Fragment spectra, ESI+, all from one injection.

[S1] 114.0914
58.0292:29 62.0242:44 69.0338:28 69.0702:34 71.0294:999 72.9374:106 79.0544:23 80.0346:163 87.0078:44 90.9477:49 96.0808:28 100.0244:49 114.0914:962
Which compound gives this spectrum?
Best ion formula, uncertain: C6H12NO+. Some main peaks are unassigned, so the spectrum may be mixed. Eluted at 1.3 min.

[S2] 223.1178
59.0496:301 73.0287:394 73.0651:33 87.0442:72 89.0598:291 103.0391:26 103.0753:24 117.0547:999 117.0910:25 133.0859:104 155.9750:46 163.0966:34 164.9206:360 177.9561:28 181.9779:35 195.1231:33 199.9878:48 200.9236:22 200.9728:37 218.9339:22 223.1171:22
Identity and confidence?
Likely 2-[2-[2-(2-hydroxyethoxy)ethoxy]ethoxy]ethyl formate, O=COCCOCCOCCOCCO (C9H18O6, [M+H]+). Eluted at 1.3 min.
Possible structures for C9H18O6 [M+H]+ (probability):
  2-[2-[2-(2-hydroxyethoxy)ethoxy]ethoxy]ethyl formate, O=COCCOCCOCCOCCO, p=70%
  something else, p=30%
Peak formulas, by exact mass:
  223.1171 = C9H19O6+ precursor
  117.0547 = C5H9O3+
  89.0598 = C4H9O2+ (piece *CCOCCO)
  87.0442 = C4H7O2+
  73.0287 = C3H5O2+
  59.0496 = C3H7O+

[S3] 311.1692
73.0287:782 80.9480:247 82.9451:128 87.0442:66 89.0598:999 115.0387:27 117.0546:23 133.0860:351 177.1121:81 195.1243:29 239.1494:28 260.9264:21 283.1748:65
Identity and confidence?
Tentatively O=COCCOCCOCCOCCOCCOCCO or a related isomer (C13H26O8, [M+H]+). Eluted at 1.3 min.
Possible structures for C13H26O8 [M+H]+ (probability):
  O=COCCOCCOCCOCCOCCOCCO, p=41%
  something else, p=59%
Peak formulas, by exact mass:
  283.1748 = C12H27O7+ (CO lost)
  89.0598 = C4H9O2+
  87.0442 = C4H7O2+
  73.0287 = C3H5O2+

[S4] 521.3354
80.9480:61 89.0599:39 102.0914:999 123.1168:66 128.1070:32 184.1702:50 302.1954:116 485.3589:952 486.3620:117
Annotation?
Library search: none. Formula: undetermined. Mass differences fit HCl to 485.3589. Low-mass fragments fit 123.1168 C9H15+, 102.0914 C5H12NO+. Eluted at 1.3 min.

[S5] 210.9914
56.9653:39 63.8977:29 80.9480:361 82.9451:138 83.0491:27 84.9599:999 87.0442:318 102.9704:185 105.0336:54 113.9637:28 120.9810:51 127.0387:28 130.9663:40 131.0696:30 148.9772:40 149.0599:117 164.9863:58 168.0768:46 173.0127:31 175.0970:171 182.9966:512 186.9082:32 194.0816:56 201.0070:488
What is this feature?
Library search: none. Formula: undetermined. Mass differences fit CO to 182.9966. Low-mass fragments fit 87.0442 C4H7O2+. Eluted at 1.3 min.

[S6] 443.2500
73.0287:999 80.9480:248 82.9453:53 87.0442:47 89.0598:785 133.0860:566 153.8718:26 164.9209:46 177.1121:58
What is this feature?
C19H39O11+; most likely C19H38O11 as [M+H]+. No structure assigned. Eluted at 1.3 min.
Possible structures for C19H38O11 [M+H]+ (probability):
  O=COCCOCCOCCOCCOCCOCCOCCOCCOCCO (in silico), p=17%
  O=C(O)CCOCCOCCOCCOCCOCCOCCOCCOCCO, p=5%
  something else, p=78%
Peak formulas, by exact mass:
  89.0598 = C4H9O2+
  87.0442 = C4H7O2+
  73.0287 = C3H5O2+

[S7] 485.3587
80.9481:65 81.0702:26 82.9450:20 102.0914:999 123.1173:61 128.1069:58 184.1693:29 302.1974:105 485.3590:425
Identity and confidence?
Likely CC1(C)CC(OC(=O)CCC(=O)OC2CC(C)(C)N(CCO)C(C)(C)C2)CC(C)(C)N1CCO (C26H48N2O6, [M+H]+). Class: Piperidines. Eluted at 1.4 min.
Possible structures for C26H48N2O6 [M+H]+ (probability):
  CC1(C)CC(OC(=O)CCC(=O)OC2CC(C)(C)N(CCO)C(C)(C)C2)CC(C)(C)N1CCO, p=72%
  CCON1C(C)(C)CC(OC(=O)CCC(=O)OC2CC(C)(C)N(OCC)C(C)(C)C2)CC1(C)C, p=4%
  something else, p=24%
Peak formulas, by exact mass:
  485.3590 = C26H49N2O6+ precursor
  302.1974 = C15H28NO5+ (piece *OC(=O)CCC(=O)OC1CC(C)(C)N(CCO)C(C)(C)C1)
  128.1069 = C7H14NO+
  123.1173 = C9H15+
  102.0914 = C5H12NO+

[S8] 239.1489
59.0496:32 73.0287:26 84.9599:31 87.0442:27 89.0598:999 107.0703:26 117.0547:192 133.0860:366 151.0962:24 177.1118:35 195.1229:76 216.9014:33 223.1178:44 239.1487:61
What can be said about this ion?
Likely pentaethylene glycol, OCCOCCOCCOCCOCCO (C10H22O6, [M+H]+). Class: Organooxygen compounds. Eluted at 1.4 min.
Possible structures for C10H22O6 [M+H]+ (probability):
  pentaethylene glycol, OCCOCCOCCOCCOCCO, p=85%
  something else, p=15%
Peak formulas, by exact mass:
  239.1487 = C10H23O6+ precursor
  223.1178 = C9H19O6+ (CH4 lost)
  195.1229 = C8H19O5+ (C2H4O lost)
  117.0547 = C5H9O3+
  89.0598 = C4H9O2+ (piece *CCOCCO)

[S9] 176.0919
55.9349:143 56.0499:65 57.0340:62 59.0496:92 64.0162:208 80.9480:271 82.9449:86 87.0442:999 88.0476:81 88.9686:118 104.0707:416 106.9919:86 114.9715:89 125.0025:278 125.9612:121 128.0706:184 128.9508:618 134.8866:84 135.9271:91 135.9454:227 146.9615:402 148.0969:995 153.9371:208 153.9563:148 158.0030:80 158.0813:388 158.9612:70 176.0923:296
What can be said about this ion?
Best ion formula, uncertain: C7H14NO4+. Possibly formed in the source. Eluted at 1.4 min.
Peak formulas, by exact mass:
  176.0923 = C7H14NO4+ precursor
  158.0813 = C7H12NO3+ (H2O lost)
  148.0969 = C6H14NO3+ (CO lost)
  128.0706 = C6H10NO2+ (CH4O2 lost)
  104.0707 = C4H10NO2+ (C3H4O2 lost)
  87.0442 = C4H7O2+ (C3H7NO2 lost)
  59.0496 = C3H7O+
  57.0340 = C3H5O+
  56.0499 = C3H6N+

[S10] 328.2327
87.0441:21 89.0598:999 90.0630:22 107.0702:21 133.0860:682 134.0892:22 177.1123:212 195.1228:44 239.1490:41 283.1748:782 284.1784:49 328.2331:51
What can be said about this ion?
[M+NH4]+ of C14H30O7; best candidate, uncertain: CCOCCOCCOCCOCCOCCOCCO. Class: Organooxygen compounds. Eluted at 1.4 min.
Possible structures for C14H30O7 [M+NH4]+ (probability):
  CCOCCOCCOCCOCCOCCOCCO, p=63%
  something else, p=37%
Peak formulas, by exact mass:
  328.2331 = C14H34NO7+ precursor
  283.1748 = C12H27O7+ (C2H7N lost)
  239.1490 = C10H23O6+ (C4H11NO lost)
  195.1228 = C8H19O5+
  89.0598 = C4H9O2+

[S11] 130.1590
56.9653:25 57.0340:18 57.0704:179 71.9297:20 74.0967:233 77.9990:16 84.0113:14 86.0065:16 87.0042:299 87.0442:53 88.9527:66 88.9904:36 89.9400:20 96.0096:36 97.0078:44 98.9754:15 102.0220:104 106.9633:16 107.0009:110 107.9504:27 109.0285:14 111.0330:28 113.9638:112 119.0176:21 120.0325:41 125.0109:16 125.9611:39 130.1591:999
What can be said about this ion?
The ion is C8H20N+. Eluted at 1.4 min.

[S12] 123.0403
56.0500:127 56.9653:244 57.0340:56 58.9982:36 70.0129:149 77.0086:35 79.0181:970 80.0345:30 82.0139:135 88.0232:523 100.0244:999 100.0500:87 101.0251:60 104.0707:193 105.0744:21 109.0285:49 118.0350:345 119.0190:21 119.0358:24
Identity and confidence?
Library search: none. Formula: undetermined. Low-mass fragments fit 100.0500 C3H6N3O+, 57.0340 C3H5O+, 56.0500 C3H6N+. Eluted at 1.4 min.

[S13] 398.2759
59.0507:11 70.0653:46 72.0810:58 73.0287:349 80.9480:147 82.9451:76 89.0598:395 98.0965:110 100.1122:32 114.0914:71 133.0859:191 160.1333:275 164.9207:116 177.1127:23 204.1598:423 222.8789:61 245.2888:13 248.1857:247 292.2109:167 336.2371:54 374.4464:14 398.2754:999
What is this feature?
[M+H]+ of C18H39NO8; best candidate, uncertain: CCN(CCOCCOCCOCCO)CCOCCOCCOCCO. Class: Benzene and substituted derivatives. Eluted at 1.4 min.
Possible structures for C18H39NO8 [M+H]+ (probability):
  CCN(CCOCCOCCOCCO)CCOCCOCCOCCO, p=63%
  something else, p=37%
Peak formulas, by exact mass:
  398.2754 = C18H40NO8+ precursor
  336.2371 = C16H34NO6+ (C2H6O2 lost)
  292.2109 = C14H30NO5+
  248.1857 = C12H26NO4+
  204.1598 = C10H22NO3+
  160.1333 = C8H18NO2+
  114.0914 = C6H12NO+
  100.1122 = C6H14N+
  98.0965 = C6H12N+
  89.0598 = C4H9O2+
  73.0287 = C3H5O2+
  72.0810 = C4H10N+
  70.0653 = C4H8N+

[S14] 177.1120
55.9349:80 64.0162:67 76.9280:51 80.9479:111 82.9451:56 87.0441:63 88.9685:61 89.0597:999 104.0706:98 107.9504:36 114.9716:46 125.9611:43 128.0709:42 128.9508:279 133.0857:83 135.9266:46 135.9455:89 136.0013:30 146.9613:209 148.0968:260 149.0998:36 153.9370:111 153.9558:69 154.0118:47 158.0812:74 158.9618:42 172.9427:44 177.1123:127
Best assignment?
Best ion formula, uncertain: C8H17O4+. Eluted at 1.5 min.
Peak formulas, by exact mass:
  89.0597 = C4H9O2+ (C4H8O2 lost)
  87.0441 = C4H7O2+ (C4H10O2 lost)

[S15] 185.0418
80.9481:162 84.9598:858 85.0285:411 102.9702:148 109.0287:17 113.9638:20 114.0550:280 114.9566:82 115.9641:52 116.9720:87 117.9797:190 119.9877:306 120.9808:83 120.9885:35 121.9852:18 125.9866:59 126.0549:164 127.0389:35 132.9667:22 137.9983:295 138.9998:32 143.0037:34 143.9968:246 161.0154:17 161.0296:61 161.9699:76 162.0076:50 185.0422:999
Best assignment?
Best ion formula, uncertain: C6H10NaO5+. A better scan would help confirm this. Some main peaks are unassigned, so the spectrum may be mixed. Eluted at 1.5 min.

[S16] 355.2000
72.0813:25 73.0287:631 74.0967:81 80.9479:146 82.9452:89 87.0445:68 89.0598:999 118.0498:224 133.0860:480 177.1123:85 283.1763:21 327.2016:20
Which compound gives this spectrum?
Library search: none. Formula: undetermined. Low-mass fragments fit 118.0498 C4H8NO3+, 89.0598 C4H9O2+, 87.0445 C4H7O2+, 74.0967 C4H12N+, 73.0287 C3H5O2+. Often a marker: 89.0598 (polyethylene glycol unit); isomers are possible. Eluted at 1.5 min.

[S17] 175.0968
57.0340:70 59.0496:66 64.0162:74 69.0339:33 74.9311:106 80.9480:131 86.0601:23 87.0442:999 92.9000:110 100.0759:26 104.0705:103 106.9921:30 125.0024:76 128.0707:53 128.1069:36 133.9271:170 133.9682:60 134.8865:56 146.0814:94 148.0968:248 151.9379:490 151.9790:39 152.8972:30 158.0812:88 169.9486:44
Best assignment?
C8H15O4+; most likely C8H14O4 as [M+H]+. No structure assigned. Some main peaks are unassigned, so the spectrum may be mixed. Eluted at 1.5 min.

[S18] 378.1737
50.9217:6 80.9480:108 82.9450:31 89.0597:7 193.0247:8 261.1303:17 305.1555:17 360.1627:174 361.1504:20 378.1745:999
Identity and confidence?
Best ion formula, uncertain: C14H29NNaO9+. This ion alone may not settle the call. Eluted at 1.6 min.
Peak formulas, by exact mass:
  378.1745 = C14H29NNaO9+ precursor
  360.1627 = C14H27NNaO8+ (H2O lost)
  261.1303 = C10H22NaO6+
  89.0597 = C4H9O2+

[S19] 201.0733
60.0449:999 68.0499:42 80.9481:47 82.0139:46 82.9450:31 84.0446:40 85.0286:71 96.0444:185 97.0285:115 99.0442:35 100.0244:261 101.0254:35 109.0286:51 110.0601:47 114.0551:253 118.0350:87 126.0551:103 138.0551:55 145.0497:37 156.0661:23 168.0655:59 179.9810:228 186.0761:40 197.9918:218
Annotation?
Best ion formula, uncertain: C7H14NaO5+. This ion alone may not settle the call. Some main peaks are unassigned, so the spectrum may be mixed. Eluted at 1.6 min.

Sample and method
Source given for the study: environmental samples
MS platform: Q Exactive
Study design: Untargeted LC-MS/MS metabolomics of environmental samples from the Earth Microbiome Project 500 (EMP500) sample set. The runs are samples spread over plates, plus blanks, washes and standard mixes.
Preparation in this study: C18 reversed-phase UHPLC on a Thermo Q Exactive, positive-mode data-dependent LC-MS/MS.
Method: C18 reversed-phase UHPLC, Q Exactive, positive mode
Data set: EMP 500 Metabolomics
Tags: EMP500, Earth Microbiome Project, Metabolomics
